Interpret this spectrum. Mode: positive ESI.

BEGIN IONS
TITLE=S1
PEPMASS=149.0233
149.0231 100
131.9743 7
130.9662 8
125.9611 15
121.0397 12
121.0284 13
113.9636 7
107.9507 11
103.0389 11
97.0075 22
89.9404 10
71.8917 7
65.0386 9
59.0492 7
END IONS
The ion is C8H5O3+. A better scan would help confirm this. The spectrum may be mixed. Eluted at 0.4 min. Energy setting: 25.

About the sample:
Source: Homo sapiens
Mass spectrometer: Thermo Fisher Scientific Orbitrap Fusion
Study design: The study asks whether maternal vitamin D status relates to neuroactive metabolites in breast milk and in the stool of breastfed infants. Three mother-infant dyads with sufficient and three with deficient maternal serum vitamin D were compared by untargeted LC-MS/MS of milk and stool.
Extract: methanol
Material: breast milk
Clinical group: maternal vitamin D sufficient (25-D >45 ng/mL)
Run details: chromatography: Reversed phase; Phenomenex Luna C18 (100 mm x 1 mm, 3-micron, 100 angstrom Pore); sample source: Maternal Breast Milk MS Ionization
Study: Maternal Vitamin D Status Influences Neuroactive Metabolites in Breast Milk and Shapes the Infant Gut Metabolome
